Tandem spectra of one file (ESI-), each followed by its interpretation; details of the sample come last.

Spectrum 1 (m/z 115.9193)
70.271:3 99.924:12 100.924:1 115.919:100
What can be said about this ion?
Reads as inorganic or metal-containing ion. A better scan would help confirm this. (p = 0.78). It comes off at 20.8 min. Energy setting: 21.5.

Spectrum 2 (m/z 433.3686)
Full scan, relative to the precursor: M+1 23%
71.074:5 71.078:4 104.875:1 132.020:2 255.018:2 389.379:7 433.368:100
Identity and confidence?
Ion formula probably C28H49O3-. It comes off at 20.8 min. Energy setting: 21.5.

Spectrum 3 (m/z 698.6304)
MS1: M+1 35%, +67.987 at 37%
59.236:4 71.222:7 71.226:17 72.515:5 122.884:4 206.819:5 652.625:100[C41H82NO4-]
Best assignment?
Ion formula C42H84NO6-; adduct and structure open. Class: Sphingolipids. (p = 0.95). It comes off at 21.1 min. Energy setting: 21.5.

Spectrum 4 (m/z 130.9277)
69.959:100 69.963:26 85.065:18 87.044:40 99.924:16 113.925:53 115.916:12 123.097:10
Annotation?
Reads as inorganic or metal-containing ion. A better scan would help confirm this. (p = 0.78) The spectrum may be mixed. It comes off at 21.0 min. Energy setting: 21.5.

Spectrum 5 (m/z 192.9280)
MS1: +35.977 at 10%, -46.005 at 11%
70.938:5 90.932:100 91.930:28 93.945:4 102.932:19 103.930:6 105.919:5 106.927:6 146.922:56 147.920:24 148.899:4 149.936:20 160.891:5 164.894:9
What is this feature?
Reads as inorganic or metal-containing ion. (p = 0.80). It comes off at 20.8 min. Energy setting: 21.5.

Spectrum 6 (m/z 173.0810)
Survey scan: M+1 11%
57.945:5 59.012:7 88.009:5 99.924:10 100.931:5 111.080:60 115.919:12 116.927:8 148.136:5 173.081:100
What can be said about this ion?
Reads as inorganic or metal-containing ion. A better scan would help confirm this. (p = 0.78). It comes off at 20.7 min. Energy setting: 21.5.

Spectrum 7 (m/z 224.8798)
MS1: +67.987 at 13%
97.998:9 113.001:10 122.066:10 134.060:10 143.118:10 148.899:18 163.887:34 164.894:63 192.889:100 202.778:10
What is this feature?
Reads as inorganic or metal-containing ion. (p = 0.80). It comes off at 21.1 min. Energy setting: 21.5.

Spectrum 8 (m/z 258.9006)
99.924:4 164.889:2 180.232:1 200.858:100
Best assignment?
Reads as inorganic or metal-containing ion. A better scan would help confirm this. (p = 0.78). It comes off at 20.7 min. Energy setting: 21.5.

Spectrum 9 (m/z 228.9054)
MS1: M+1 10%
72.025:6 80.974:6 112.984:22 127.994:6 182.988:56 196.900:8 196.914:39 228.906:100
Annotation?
Reads as inorganic or metal-containing ion. (p = 0.80). It comes off at 20.8 min. Energy setting: 21.5.

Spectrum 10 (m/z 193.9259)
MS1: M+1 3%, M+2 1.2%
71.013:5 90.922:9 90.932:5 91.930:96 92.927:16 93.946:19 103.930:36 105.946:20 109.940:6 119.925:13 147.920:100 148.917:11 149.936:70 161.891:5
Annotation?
Reads as inorganic or metal-containing ion. (p = 0.80). It comes off at 20.8 min. Energy setting: 21.5.

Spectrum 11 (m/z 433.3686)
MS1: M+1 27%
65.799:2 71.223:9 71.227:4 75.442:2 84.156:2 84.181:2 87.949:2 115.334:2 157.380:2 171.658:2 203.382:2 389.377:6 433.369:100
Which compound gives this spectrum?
Ion formula C28H49O3-; adduct and structure open. A better scan would help confirm this. It comes off at 21.0 min. Energy setting: 21.5.

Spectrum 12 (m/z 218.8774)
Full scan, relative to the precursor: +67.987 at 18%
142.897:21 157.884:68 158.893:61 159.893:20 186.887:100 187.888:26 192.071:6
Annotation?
Reads as inorganic or metal-containing ion. (p = 0.80). It comes off at 20.6 min. Energy setting: 21.5.

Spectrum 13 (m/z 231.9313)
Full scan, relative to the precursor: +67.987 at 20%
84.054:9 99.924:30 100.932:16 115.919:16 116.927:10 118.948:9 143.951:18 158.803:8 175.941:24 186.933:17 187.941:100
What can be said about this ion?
Reads as inorganic or metal-containing ion. (p = 0.80). It comes off at 20.7 min. Energy setting: 21.5.

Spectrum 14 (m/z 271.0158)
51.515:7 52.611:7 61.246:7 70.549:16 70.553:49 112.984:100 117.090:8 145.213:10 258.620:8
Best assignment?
Reads as inorganic or metal-containing ion. A better scan would help confirm this. (p = 0.78). It comes off at 20.6 min. Energy setting: 21.5.

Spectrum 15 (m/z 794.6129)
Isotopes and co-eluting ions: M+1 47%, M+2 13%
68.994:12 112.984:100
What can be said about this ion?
Ion formula probably C44H85NNaO9-. Another ion of the same compound would help confirm this. It comes off at 20.7 min. Energy setting: 21.5.

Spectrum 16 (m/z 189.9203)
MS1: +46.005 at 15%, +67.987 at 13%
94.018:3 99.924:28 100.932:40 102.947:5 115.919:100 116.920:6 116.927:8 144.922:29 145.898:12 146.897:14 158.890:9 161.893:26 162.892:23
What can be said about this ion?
Reads as inorganic or metal-containing ion. (p = 0.80). It comes off at 20.6 min. Energy setting: 21.5.

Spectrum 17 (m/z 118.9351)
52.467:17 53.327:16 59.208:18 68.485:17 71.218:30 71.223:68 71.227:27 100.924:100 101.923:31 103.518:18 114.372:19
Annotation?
Reads as inorganic or metal-containing ion. A better scan would help confirm this. (p = 0.78) The spectrum may be mixed. It comes off at 20.7 min. Energy setting: 21.5.

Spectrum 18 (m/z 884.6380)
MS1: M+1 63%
69.080:3 145.833:3 279.233:72[C18H31O2-] 329.944:4 353.342:26[C23H45O2-] 370.836:4 379.894:4 389.150:4 570.165:5 604.401:4 797.593:4 884.638:100[C49H91NO10P- precursor]
What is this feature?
Ion formula probably C49H91NO10P-. Class: Glycerophospholipids. (p = 0.71). It comes off at 20.6 min. Energy setting: 21.5.

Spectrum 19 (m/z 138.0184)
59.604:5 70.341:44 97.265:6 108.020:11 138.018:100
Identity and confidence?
Reads as inorganic or metal-containing ion. A better scan would help confirm this. (p = 0.78). It comes off at 20.6 min. Energy setting: 21.5.

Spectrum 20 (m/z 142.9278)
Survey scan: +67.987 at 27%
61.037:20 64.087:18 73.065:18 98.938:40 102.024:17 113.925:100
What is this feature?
Reads as inorganic or metal-containing ion. A better scan would help confirm this. (p = 0.78). It comes off at 20.8 min. Energy setting: 21.5.

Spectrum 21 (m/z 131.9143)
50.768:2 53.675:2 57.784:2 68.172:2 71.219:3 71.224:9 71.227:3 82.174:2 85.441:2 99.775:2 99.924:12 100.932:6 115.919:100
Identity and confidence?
Reads as inorganic or metal-containing ion. A better scan would help confirm this. (p = 0.78). It comes off at 20.8 min. Energy setting: 21.5.

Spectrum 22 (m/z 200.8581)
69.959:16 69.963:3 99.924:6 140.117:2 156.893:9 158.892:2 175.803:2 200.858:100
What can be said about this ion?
Reads as inorganic or metal-containing ion. (p = 0.80). It comes off at 20.6 min. Energy setting: 21.5.

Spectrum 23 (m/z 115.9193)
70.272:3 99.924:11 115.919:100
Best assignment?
Reads as inorganic or metal-containing ion. A better scan would help confirm this. (p = 0.78). It comes off at 21.0 min. Energy setting: 21.5.

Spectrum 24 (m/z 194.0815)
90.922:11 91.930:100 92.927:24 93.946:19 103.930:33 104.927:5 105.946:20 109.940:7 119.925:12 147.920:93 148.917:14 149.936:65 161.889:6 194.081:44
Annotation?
Reads as inorganic or metal-containing ion. (p = 0.80) The spectrum may be mixed. It comes off at 20.8 min. Energy setting: 21.5.

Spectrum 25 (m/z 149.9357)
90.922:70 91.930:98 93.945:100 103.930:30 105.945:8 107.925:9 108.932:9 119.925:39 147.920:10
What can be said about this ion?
Reads as inorganic or metal-containing ion. (p = 0.80). It comes off at 21.0 min. Energy setting: 21.5.

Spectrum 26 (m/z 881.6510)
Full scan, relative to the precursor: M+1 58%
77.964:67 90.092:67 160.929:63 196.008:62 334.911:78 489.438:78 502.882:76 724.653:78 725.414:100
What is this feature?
Ion formula probably C54H89O9-. A better scan would help confirm this. Much of the strong signal is not assigned to this ion. It comes off at 21.0 min. Energy setting: 21.5.

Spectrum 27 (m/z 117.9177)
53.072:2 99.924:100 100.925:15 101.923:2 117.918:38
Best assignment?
Reads as inorganic or metal-containing ion. A better scan would help confirm this. (p = 0.78) The spectrum may be mixed. It comes off at 21.0 min. Energy setting: 21.5.

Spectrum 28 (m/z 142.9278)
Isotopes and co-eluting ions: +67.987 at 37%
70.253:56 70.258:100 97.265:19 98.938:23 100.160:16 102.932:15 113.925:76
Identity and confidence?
Reads as inorganic or metal-containing ion. A better scan would help confirm this. (p = 0.78). It comes off at 21.0 min. Energy setting: 21.5.

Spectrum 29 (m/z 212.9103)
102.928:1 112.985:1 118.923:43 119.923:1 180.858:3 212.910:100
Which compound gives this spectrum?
Reads as inorganic or metal-containing ion. (p = 0.80). It comes off at 20.6 min. Energy setting: 21.5.

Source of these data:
Sample origin: Solanum lycopersicum
Acquired on: Thermo Q Exactive Plus Orbitrap
Method: C30 reversed phase, negative mode
Extract: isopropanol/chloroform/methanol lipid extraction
Material: roots
Treatment: hypoxia (48 h waterlogging)
Strain: Moneymaker
Sample: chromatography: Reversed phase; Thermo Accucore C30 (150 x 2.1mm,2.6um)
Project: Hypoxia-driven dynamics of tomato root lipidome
